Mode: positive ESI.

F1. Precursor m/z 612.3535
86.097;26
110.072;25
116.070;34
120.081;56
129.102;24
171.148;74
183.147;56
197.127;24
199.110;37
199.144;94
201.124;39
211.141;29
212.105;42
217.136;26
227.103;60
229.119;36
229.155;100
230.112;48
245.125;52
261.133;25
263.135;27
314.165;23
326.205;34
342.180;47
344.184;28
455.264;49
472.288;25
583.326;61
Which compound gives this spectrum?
Small ions: 116.070 C5H10NO2+, 86.097 C5H12N+. Often a marker: 86.097 (leucine or isoleucine immonium); isomers are possible. Retention 259 s.

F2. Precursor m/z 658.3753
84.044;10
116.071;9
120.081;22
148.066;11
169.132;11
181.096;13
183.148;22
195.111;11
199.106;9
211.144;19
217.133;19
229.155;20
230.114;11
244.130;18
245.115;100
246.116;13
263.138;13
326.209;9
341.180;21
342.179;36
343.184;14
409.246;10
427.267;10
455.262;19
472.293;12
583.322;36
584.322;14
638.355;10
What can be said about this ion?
Small ions: 116.071 C5H10NO2+. Retention 268 s.

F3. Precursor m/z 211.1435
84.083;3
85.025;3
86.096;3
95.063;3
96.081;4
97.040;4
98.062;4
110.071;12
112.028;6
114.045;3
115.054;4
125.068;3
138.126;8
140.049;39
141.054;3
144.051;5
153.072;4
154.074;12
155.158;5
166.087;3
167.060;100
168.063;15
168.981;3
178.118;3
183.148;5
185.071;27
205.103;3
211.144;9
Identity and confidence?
The ion is C11H19N2O2+. Some main peaks are unassigned, so the spectrum may be mixed. Retention 272 s.

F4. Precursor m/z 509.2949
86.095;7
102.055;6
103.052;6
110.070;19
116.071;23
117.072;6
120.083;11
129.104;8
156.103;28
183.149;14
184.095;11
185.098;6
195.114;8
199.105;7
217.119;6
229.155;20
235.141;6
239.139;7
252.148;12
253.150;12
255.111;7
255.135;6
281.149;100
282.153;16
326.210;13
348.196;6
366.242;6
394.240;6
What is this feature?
C25H41N4O7+; most likely C25H40N4O7 as [M+H]+. No structure assigned. Class: Polypeptides. Confidence 0.88. Retention 277 s.
Peak assignments: m/z 86.095 C5H12N+ | m/z 102.055 C4H8NO2+ | m/z 103.052 C3H7N2O2+ | m/z 110.070 C5H8N3+ | m/z 116.071 C5H10NO2+ | m/z 156.103 C8H14NO2+ | m/z 183.149 C10H19N2O+ | m/z 184.095 C4H14N3O5+ | m/z 195.114 C10H15N2O2+ | m/z 199.105 C4H15N4O5+ | m/z 217.119 C9H17N2O4+ | m/z 229.155 C11H21N2O3+ | m/z 235.141 C8H19N4O4+ | m/z 239.139 C12H19N2O3+ | m/z 253.150 C8H21N4O5+

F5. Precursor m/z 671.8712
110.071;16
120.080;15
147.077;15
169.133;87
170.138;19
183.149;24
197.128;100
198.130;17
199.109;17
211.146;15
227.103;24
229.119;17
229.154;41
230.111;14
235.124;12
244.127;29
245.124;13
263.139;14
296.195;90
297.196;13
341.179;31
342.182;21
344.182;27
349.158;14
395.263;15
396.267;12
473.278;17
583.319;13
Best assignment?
No confident match or formula. Retention 262 s.

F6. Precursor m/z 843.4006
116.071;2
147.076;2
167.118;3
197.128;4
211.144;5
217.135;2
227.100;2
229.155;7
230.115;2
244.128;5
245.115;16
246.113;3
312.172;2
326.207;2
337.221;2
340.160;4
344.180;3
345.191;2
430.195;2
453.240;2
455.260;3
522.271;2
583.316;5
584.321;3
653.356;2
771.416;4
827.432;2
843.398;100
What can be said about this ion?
C41H56N8NaO10+; most likely C41H56N8O10 as [M+Na]+. No structure assigned. This ion alone may not settle the call. Confidence 0.71. Retention 270 s.
Peak assignments: m/z 116.071 C5H10NO2+ | m/z 147.076 C5H11N2O3+ | m/z 167.118 C9H15N2O+ | m/z 217.135 C13H17N2O+ | m/z 843.398 precursor

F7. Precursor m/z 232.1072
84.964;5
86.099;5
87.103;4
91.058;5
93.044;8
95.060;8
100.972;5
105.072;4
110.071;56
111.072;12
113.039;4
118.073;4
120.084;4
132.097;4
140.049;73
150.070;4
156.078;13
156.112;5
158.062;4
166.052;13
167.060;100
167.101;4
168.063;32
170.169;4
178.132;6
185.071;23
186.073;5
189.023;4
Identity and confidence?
Ranked ion formulas (unconfirmed): C12H14N3O2+ 0.57. Top candidate: [M+H]+ of C12H13N3O2. If C12H14N3O2+: assigned ions: 185.071 C11H9N2O+, 167.060 C11H7N2+, 158.062 C10H8NO+, 156.078 C6H10N3O2+, 140.049 C10H6N+, 113.039 C9H5+, 110.071 C5H8N3+, 95.060 C5H7N2+, 93.044 C5H5N2+. Retention 279 s.

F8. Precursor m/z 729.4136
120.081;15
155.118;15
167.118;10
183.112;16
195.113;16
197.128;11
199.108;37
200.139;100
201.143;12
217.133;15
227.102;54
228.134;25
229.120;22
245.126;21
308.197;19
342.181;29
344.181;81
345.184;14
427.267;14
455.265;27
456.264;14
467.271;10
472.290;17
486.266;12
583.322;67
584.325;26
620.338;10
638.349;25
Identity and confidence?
Mass differences fit C3H9NO2 to 638.349. Retention 273 s.

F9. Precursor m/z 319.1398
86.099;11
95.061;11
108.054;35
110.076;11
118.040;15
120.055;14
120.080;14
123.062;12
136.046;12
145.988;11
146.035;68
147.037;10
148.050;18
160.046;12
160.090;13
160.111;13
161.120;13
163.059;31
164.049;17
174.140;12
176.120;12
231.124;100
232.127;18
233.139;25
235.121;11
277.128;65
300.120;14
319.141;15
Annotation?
Tentative composition C15H19N4O4+. A better scan would help confirm this. Confidence 0.85. Retention 264 s.
Peak assignments: m/z 95.061 C5H7N2+ | m/z 108.054 C5H6N3+ | m/z 118.040 C6H4N3+ | m/z 120.055 C6H6N3+ | m/z 120.080 C8H10N+ | m/z 146.035 C7H4N3O+ | m/z 148.050 C7H6N3O+ | m/z 160.111 C11H14N+ | m/z 231.124 C12H15N4O+ (loss of C3H4O3) | m/z 233.139 C12H17N4O+ (loss of C3H2O3) | m/z 235.121 C11H15N4O2+ (loss of C4H4O2) | m/z 277.128 C13H17N4O3+ (loss of C2H2O) | m/z 319.141 precursor

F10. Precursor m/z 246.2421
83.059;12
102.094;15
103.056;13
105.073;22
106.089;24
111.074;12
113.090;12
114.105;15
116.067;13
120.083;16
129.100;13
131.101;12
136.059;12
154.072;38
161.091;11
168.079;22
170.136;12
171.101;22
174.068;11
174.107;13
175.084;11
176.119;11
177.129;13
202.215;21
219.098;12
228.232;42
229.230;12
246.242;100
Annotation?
Tentative composition C14H32NO2+. Some main peaks are unassigned, so the spectrum may be mixed. Retention 278 s.

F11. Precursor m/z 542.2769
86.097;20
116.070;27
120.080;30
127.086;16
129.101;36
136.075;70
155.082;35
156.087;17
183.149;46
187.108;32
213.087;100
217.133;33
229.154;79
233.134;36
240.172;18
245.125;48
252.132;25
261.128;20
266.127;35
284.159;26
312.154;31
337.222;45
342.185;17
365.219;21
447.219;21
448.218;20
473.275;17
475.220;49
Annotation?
Small ions: 116.070 C5H10NO2+, 86.097 C5H12N+. Often a marker: 86.097 (leucine or isoleucine immonium); isomers are possible. Retention 282 s.

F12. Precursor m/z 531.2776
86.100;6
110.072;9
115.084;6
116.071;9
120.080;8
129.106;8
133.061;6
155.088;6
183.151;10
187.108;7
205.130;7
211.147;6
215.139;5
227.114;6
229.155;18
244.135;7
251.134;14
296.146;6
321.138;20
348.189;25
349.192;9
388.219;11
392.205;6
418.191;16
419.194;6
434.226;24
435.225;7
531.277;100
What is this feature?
C25H40N4NaO7+; most likely C25H40N4O7 as [M+Na]+. No structure assigned. A better scan would help confirm this. Confidence 0.89. Retention 278 s.
Peak assignments: m/z 110.072 C5H8N3+ | m/z 116.071 C5H10NO2+ | m/z 183.151 C10H19N2O+ | m/z 244.135 C15H18NO2+ | m/z 251.134 C8H19N4O5+ | m/z 531.277 precursor

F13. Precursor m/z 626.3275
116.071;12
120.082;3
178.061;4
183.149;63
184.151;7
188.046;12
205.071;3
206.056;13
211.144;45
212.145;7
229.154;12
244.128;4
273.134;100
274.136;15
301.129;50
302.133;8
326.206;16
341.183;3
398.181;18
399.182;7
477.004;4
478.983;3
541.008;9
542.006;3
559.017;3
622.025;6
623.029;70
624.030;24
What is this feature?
C31H44N7O7+; most likely C31H43N7O7 as [M+H]+. No structure assigned. Confidence 0.84. Retention 282 s.
Peak assignments: m/z 116.071 C5H10NO2+ | m/z 178.061 C8H8N3O2+ | m/z 183.149 C10H19N2O+ | m/z 188.046 C9H6N3O2+ | m/z 206.056 C9H8N3O3+ | m/z 211.144 C11H19N2O2+ | m/z 229.154 C11H21N2O3+

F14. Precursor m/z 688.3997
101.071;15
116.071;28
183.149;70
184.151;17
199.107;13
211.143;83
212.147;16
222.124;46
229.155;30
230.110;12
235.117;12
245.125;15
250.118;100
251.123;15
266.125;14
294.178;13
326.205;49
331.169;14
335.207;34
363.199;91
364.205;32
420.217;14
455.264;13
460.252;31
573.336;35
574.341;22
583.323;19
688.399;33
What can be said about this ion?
Tentative composition C34H54N7O8+. Confidence 0.54. Retention 280 s.
Peak assignments: m/z 101.071 C4H9N2O+ | m/z 116.071 C5H10NO2+ | m/z 183.149 C10H19N2O+ | m/z 199.107 C9H15N2O3+ | m/z 211.143 C11H19N2O2+ | m/z 222.124 C11H16N3O2+ | m/z 229.155 C11H21N2O3+ | m/z 245.125 C9H17N4O4+ | m/z 250.118 C12H16N3O3+ | m/z 583.323 C30H43N6O6+ | m/z 688.399 precursor

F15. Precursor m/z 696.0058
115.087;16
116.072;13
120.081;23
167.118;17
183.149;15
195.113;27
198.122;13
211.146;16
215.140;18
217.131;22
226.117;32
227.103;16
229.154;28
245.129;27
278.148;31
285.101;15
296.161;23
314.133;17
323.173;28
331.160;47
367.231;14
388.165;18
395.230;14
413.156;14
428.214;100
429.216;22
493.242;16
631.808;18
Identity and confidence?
Small ions: 116.072 C5H10NO2+, 115.087 C5H11N2O+. Retention 259 s.

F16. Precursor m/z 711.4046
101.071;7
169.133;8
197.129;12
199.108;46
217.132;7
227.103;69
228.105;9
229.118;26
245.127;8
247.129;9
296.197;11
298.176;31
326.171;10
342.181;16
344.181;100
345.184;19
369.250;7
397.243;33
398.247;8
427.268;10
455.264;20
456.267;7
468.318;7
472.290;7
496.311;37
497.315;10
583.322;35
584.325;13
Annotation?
Small ions: 101.071 C4H9N2O+. Retention 260 s.

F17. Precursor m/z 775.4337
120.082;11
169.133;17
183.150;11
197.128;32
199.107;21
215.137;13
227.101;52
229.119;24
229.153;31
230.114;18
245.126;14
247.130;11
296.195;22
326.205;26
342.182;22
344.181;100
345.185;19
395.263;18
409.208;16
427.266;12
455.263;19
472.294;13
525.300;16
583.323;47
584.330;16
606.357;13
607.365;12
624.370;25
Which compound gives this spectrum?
Tentative composition C40H60N6NaO8+. This ion alone may not settle the call. Confidence 0.85. Retention 260 s.
Peak assignments: m/z 120.082 C8H10N+ | m/z 169.133 C9H17N2O+ | m/z 183.150 C10H19N2O+

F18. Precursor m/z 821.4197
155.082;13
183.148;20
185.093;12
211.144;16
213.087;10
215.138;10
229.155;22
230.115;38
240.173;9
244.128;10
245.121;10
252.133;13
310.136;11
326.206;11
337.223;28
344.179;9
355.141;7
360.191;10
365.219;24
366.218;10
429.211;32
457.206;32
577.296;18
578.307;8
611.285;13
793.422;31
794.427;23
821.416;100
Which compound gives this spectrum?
C41H57N8O10+; most likely C41H56N8O10 as [M+H]+. No structure assigned. Confidence 0.79. Retention 269 s.
Peak assignments: m/z 155.082 C7H11N2O2+ | m/z 183.148 C10H19N2O+ | m/z 185.093 C8H13N2O3+ | m/z 229.155 C11H21N2O3+ | m/z 252.133 C12H18N3O3+ | m/z 793.422 C40H57N8O9+ (loss of CO) | m/z 821.416 precursor

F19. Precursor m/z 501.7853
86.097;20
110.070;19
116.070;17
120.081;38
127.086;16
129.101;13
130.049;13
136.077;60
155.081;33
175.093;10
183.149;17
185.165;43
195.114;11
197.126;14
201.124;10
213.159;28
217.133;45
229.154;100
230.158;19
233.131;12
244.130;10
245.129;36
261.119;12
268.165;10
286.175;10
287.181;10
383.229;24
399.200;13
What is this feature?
Small ions: 116.070 C5H10NO2+, 86.097 C5H12N+. Often a marker: 86.097 (leucine or isoleucine immonium); isomers are possible. Retention 259 s.

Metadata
Source given for the study: environmental samples
Instrument: maXis
Study design: Bacteria isolated from several cave sites were profiled by untargeted LC-MS/MS metabolomics. Samples were run on multi-well plates together with blank and wash runs.
Preparation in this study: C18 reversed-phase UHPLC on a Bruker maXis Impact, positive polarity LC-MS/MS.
Material: bacterial isolate
Setting: cave
Project: Cave Bacteria Metabolic Profiling
